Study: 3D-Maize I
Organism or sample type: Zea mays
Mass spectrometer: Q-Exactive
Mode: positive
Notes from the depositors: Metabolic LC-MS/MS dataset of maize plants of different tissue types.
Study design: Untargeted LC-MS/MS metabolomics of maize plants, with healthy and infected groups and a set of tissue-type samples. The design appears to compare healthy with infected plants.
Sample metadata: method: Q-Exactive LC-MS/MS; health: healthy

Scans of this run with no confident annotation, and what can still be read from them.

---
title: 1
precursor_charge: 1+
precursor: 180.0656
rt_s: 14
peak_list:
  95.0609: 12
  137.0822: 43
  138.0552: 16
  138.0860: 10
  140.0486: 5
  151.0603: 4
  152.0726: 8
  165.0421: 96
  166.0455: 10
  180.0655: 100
C9H10NO3+; most likely C9H9NO3 as [M+H]+. No structure assigned.
Peak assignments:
138.0552 = C7H8NO2+ (loss of C2H2O)
165.0421 = C8H7NO3+•
180.0655 = C9H10NO3+ (precursor)
Structure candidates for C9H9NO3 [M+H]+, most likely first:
2-isocyanato-1,4-dimethoxybenzene, COc1ccc(OC)c(N=C=O)c1: 19%
other: 81%

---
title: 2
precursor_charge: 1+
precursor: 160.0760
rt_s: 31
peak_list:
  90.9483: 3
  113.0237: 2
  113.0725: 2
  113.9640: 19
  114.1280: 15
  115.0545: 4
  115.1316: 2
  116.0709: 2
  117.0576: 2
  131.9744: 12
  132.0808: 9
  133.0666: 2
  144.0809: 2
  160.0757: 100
C10H10NO+; most likely C10H9NO as [M+H]+. No structure assigned.

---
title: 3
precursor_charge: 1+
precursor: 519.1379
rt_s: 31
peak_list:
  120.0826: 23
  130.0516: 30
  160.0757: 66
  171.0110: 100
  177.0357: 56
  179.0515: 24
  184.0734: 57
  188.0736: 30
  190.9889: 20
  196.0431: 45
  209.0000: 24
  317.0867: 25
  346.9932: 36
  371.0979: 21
No formula scored well. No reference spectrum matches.

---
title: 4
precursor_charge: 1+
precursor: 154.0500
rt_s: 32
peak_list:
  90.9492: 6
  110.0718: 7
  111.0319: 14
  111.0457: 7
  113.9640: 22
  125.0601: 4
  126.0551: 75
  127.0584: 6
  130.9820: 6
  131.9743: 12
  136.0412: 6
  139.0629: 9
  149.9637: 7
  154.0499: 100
Best ion formula, uncertain: C7H8NO3+. This spectrum alone may not be enough to confirm it.
Peak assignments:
111.0319 = C5H5NO2+•
126.0551 = C6H8NO2+ (loss of CO)
154.0499 = C7H8NO3+ (precursor)

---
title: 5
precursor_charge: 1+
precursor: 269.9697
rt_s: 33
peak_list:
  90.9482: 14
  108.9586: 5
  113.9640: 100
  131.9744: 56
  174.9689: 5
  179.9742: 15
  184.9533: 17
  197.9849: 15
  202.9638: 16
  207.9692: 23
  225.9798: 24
Likely inorganic or metal-containing ion.

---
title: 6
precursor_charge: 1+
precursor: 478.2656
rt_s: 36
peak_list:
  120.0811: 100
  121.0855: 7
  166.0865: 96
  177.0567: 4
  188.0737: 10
Best ion formula, uncertain: C22H40NO10+. This spectrum alone may not be enough to confirm it.
Peak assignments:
166.0865 = C9H12NO2+

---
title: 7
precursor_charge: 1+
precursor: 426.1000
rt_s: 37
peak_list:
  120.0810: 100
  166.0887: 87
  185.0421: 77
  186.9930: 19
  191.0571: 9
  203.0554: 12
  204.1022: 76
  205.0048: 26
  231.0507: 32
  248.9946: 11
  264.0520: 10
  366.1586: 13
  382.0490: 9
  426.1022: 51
C16H21NNaO11+; most likely C16H21NO11 as [M+Na]+. No structure assigned. Likely class: Organooxygen compounds. A better scan would help confirm this.
Peak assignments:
120.0810 = C8H10N+
185.0421 = C6H10NaO5+
203.0554 = C8H11O6+
204.1022 = C12H14NO2+
231.0507 = C9H11O7+
264.0520 = C12H10NO6+
426.1022 = C16H21NNaO11+ (precursor)
Structure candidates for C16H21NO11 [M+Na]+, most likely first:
COc1ccc2c(c1OC)OC(OC1OC(CO)C(O)C(O)C1O)C(=O)N2O: 38%
COc1ccc2c(c1)OC(O)(C1(O)C(O)OC(CO)C(O)C1O)C(=O)N2OC: 4%
COc1cc2c(cc1OC)N(O)C(=O)C(OC1OC(CO)C(O)C(O)C1O)O2 (in silico): 3%
COc1c(CO)ccc2c1OC(OC1OC(CO)C(O)C(O)C1O)C(=O)N2O: 3%
other: 52%

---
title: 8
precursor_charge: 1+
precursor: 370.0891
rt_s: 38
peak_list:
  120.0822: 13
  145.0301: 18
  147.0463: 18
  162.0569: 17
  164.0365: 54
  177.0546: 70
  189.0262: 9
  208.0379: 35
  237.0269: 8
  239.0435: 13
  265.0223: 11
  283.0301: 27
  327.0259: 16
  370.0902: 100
Neutral losses: C6H10O5 to 208.0379. No formula scored well. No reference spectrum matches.

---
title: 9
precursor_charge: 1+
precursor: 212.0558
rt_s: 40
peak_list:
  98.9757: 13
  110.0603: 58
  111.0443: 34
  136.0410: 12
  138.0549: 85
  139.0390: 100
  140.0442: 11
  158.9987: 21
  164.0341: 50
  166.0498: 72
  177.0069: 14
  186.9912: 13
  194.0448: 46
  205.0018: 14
[M+H]+ of C9H9NO5; best candidate, uncertain: DIMBOA, COc1ccc2c(c1)OC(O)C(=O)N2O.
Peak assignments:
110.0603 = C6H8NO+
111.0443 = C6H7O2+
138.0549 = C7H8NO2+ (loss of C2H2O3)
139.0390 = C7H7O3+ (loss of C2H3NO2)
164.0341 = C8H6NO3+ (loss of CH4O2)
166.0498 = C8H8NO3+ (loss of CH2O2)
194.0448 = C9H8NO4+ (loss of H2O)
Structure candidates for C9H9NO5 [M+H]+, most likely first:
DIMBOA, COc1ccc2c(c1)OC(O)C(=O)N2O: 69%
2,5-dihydroxy-7-methoxy-4H-1,4-benzoxazin-3-one, COc1cc(O)c2c(c1)OC(O)C(=O)N2: 3%
other: 28%

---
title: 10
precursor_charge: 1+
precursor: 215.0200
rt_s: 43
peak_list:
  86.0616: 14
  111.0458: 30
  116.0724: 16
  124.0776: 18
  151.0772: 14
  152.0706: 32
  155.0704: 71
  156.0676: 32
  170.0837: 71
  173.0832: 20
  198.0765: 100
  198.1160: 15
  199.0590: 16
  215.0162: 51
No formula scored well. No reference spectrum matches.

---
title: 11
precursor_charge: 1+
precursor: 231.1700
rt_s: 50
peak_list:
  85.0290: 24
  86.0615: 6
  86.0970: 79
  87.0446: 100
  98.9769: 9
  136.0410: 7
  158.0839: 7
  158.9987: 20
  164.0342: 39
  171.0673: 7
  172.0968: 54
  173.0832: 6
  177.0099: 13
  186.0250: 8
C11H23N2O3+; most likely C11H22N2O3 as [M+H]+. No structure assigned. Likely class: Carboxylic acids and derivatives.
Peak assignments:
85.0290 = C4H5O2+
86.0970 = C5H12N+
87.0446 = C4H7O2+
172.0968 = C8H14NO3+ (loss of C3H9N)

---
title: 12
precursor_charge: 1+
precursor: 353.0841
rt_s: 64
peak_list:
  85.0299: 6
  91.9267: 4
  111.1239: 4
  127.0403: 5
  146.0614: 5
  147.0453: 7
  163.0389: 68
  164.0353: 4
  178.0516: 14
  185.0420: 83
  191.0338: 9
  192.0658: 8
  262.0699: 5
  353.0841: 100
[M+Na]+ of C14H18O9; a weak lead is Vanillic acid 4-beta-d-glucoside, COc1cc(C(=O)O)ccc1OC1OC(CO)C(O)C(O)C1O or something close to it.
Peak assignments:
127.0403 = C6H7O3+
147.0453 = C9H7O2+
163.0389 = C9H7O3+
185.0420 = C6H10NaO5+
191.0338 = C10H7O4+
353.0841 = C14H18NaO9+ (precursor)

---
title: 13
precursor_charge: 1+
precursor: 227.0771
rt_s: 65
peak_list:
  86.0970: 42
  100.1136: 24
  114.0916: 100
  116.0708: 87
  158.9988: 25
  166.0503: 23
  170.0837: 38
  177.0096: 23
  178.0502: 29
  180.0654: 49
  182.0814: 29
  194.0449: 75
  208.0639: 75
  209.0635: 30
Low-mass fragments fit 116.0708 C5H10NO2+. No formula scored well. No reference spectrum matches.

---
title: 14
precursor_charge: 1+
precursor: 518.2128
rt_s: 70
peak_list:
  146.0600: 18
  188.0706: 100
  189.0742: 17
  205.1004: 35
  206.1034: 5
Formula candidates: C21H38NNaO10P+ (94% of fragment height). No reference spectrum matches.

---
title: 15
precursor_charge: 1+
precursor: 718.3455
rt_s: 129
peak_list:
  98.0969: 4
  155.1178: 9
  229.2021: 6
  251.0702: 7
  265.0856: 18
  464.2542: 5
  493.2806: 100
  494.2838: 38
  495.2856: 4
No formula scored well. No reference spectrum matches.
